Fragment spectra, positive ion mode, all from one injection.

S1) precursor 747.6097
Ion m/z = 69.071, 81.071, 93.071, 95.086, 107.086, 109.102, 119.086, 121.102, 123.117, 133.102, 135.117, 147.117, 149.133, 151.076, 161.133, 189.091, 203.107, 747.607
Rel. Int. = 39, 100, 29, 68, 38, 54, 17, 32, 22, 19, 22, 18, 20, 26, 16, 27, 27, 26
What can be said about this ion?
By mass alone: 161.133 C12H17+, 151.076 C9H11O2+, 149.133 C11H17+, 119.086 C9H11+, 109.102 C8H13+, 107.086 C8H11+, 95.086 C7H11+, 93.071 C7H9+, 81.071 C6H9+. Formula: undetermined. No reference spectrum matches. Observed at 10.5 min.

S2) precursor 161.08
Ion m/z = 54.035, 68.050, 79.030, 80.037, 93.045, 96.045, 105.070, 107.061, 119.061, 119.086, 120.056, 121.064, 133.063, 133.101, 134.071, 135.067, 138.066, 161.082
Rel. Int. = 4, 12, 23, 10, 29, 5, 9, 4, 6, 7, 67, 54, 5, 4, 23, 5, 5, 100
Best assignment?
By mass alone: 107.061 C6H7N2+, 96.045 C5H6NO+, 93.045 C5H5N2+, 79.030 C4H3N2+, 68.050 C4H6N+. Formula: undetermined. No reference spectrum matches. Observed at 10.2 min.

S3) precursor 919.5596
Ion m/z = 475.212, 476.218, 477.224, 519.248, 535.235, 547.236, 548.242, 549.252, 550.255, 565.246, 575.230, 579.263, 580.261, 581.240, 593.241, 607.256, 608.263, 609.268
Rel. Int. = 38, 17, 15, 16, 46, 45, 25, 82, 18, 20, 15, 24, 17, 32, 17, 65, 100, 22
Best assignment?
Formula: undetermined. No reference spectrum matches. Observed at 10.5 min.

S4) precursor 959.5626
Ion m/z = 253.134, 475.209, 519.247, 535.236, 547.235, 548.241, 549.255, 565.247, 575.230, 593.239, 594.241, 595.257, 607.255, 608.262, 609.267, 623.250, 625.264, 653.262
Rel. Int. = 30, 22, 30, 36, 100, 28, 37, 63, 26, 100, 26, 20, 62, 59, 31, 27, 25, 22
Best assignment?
Formula: undetermined. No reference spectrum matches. Observed at 10.5 min.

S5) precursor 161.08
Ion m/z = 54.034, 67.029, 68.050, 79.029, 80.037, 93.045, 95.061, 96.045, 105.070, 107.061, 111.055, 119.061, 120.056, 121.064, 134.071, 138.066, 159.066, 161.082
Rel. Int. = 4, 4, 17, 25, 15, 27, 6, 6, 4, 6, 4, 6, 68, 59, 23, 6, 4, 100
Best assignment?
By mass alone: 107.061 C6H7N2+, 96.045 C5H6NO+, 95.061 C5H7N2+, 93.045 C5H5N2+, 79.029 C4H3N2+, 68.050 C4H6N+, 67.029 C3H3N2+, 54.034 C3H4N+. Formula: undetermined. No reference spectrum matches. Observed at 10.4 min.

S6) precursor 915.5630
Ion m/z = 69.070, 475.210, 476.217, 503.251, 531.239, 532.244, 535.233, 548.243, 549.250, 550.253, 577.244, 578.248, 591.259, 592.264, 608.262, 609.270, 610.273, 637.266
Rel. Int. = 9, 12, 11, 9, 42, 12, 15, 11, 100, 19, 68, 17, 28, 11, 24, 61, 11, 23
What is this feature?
By mass alone: 69.070 C5H9+. Formula: undetermined. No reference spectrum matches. Observed at 10.3 min.

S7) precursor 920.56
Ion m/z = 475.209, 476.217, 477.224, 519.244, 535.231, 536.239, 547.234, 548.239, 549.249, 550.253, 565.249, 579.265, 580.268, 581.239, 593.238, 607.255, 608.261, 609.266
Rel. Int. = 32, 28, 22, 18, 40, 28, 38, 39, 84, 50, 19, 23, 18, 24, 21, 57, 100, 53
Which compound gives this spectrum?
Likely formula C55H74N4O8 ([M+H]+, ion C55H75N4O8+). What was isolated is the M+1 isotope of that ion. Confidence 0.73. Observed at 10.4 min.

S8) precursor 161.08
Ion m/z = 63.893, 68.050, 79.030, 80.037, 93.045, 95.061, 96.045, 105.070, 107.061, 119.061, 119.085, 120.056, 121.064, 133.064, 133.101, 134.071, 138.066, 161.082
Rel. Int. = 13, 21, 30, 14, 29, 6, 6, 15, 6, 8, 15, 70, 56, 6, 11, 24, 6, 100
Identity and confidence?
By mass alone: 107.061 C6H7N2+, 96.045 C5H6NO+, 95.061 C5H7N2+, 93.045 C5H5N2+, 79.030 C4H3N2+, 68.050 C4H6N+. Formula: undetermined. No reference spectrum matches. Observed at 10.3 min.

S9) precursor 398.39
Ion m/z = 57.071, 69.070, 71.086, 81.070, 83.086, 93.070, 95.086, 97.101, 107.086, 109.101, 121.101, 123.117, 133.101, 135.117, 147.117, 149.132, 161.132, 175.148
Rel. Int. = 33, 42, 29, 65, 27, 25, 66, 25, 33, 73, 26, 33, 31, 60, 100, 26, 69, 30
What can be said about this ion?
By mass alone: 161.132 C12H17+, 149.132 C11H17+, 109.101 C8H13+, 107.086 C8H11+, 97.101 C7H13+, 95.086 C7H11+, 93.070 C7H9+, 83.086 C6H11+, 81.070 C6H9+, 71.086 C5H11+, 69.070 C5H9+. Formula: undetermined. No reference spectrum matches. Observed at 10.3 min.

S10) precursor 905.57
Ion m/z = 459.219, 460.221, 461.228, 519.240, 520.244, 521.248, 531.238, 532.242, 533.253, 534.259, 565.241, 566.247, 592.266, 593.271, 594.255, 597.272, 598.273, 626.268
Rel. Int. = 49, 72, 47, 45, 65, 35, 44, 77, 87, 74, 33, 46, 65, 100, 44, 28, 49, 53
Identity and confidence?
Likely formula C55H74N4O7 ([M+H]+, ion C55H75N4O7+). What was isolated is the M+2 isotope of that ion. Confidence 0.71. Observed at 10.5 min.

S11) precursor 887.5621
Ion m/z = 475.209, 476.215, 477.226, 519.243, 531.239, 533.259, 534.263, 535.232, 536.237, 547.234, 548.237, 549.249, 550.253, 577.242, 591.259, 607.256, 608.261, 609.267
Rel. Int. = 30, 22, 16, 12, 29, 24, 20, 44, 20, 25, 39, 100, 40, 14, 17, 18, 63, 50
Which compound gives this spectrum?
Ion formula probably C55H73N4O6+. What was isolated is the M+2 isotope of that ion. Confidence 0.61. Observed at 10.4 min.

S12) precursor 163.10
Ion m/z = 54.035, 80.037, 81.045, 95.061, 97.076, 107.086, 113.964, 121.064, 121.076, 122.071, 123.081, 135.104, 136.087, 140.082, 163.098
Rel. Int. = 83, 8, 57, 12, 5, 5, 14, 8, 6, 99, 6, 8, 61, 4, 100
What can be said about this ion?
By mass alone: 123.081 C8H11O+, 121.076 C7H9N2+, 95.061 C5H7N2+, 81.045 C4H5N2+. Formula: undetermined. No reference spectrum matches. Observed at 10.2 min.

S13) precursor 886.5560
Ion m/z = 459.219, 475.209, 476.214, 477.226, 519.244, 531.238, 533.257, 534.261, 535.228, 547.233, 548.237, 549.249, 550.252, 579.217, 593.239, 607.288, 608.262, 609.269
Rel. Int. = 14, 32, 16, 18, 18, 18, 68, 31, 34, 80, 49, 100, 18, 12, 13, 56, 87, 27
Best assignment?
Ion formula probably C55H73N4O6+. What was isolated is the M+1 isotope of that ion. Confidence 0.68. Observed at 10.4 min.

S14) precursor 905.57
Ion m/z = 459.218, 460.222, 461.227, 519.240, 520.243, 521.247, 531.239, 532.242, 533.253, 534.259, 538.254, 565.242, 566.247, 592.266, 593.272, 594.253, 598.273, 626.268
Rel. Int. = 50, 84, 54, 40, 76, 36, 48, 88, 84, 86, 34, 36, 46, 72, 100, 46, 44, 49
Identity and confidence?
Likely formula C55H74N4O7 ([M+H]+, ion C55H75N4O7+). What was isolated is the M+2 isotope of that ion. Confidence 0.70. Observed at 10.4 min.

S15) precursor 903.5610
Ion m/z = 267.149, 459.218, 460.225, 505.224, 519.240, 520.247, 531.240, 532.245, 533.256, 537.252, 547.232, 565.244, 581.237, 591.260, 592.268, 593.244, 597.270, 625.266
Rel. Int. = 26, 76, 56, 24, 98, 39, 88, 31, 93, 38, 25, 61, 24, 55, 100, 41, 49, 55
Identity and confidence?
Formula: undetermined. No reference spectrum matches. Observed at 10.4 min.

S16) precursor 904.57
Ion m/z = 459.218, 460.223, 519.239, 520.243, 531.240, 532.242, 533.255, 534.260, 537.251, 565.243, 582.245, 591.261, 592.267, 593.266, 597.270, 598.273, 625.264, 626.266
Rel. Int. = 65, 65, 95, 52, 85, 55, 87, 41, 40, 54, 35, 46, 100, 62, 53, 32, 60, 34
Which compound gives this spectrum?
Ion formula probably C55H75N4O7+. What was isolated is the M+1 isotope of that ion. Confidence 0.68. Observed at 10.5 min.

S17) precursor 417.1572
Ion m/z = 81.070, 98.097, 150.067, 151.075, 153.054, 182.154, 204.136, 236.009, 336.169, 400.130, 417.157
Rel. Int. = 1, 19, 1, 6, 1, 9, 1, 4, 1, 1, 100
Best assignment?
By mass alone: 98.097 C6H12N+. Formula: undetermined. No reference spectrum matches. Observed at 10.3 min.

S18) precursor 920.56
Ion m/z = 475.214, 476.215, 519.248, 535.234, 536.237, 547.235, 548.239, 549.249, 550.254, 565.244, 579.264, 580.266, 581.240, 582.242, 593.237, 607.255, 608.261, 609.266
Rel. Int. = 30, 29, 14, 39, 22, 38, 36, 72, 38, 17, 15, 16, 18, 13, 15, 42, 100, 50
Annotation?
Likely formula C55H74N4O8 ([M+H]+, ion C55H75N4O8+). What was isolated is the M+1 isotope of that ion. Confidence 0.73. Observed at 10.4 min.

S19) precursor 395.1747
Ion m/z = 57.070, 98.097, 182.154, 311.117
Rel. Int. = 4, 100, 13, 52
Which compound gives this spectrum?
By mass alone: 98.097 C6H12N+. Formula: undetermined. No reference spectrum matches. Observed at 10.3 min.

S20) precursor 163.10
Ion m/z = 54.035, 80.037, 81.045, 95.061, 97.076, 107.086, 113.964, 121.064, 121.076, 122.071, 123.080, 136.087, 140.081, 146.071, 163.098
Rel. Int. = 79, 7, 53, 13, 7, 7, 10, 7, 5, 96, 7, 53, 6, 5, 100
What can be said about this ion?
By mass alone: 107.086 C8H11+, 95.061 C5H7N2+, 81.045 C4H5N2+, 54.035 C3H4N+. Formula: undetermined. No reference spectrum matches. Observed at 10.3 min.

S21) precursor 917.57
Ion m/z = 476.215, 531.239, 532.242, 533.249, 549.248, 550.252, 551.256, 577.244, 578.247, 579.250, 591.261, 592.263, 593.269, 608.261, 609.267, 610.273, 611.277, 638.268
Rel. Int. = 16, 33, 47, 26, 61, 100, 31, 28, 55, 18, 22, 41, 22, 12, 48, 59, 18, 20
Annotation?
Formula: undetermined. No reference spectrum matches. Observed at 10.4 min.

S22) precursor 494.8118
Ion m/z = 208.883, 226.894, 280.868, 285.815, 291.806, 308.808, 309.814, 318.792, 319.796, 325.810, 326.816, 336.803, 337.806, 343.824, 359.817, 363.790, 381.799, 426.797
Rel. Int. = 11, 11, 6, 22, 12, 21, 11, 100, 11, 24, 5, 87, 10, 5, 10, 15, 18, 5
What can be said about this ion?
Likely inorganic or metal-containing ion. Confidence 0.80. Observed at 10.3 min.

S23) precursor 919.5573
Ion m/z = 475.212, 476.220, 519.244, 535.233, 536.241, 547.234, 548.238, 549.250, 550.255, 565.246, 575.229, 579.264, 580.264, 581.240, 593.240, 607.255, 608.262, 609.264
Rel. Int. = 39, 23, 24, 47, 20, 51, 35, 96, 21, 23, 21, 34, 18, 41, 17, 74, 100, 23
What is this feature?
Formula: undetermined. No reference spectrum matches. Observed at 10.3 min.

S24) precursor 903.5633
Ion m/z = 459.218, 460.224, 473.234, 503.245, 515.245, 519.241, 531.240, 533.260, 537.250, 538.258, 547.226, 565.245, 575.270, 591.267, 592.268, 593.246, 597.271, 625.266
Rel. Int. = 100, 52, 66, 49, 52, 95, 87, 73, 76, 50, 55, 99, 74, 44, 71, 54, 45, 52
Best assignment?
Formula: undetermined. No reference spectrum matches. Observed at 10.3 min.

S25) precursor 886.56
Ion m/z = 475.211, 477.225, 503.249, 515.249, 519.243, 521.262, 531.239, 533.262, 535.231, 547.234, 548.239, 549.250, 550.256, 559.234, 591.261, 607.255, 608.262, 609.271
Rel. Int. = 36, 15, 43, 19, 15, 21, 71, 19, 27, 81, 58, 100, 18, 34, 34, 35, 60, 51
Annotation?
Ion formula probably C55H73N4O6+. What was isolated is the M+1 isotope of that ion. Confidence 0.64. Observed at 10.3 min.

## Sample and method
Source: Euphorbiaceae
Instrument: Q-Exactive Plus
Preparation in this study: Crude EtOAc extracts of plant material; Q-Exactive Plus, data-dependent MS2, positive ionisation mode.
Setting: New Caledonia
Extract: ethyl acetate
Method: Q-Exactive Plus, ddMS2, positive mode
Material: plant crude extract
Study: New Caledonian Euphorbiaceae part1
MassIVE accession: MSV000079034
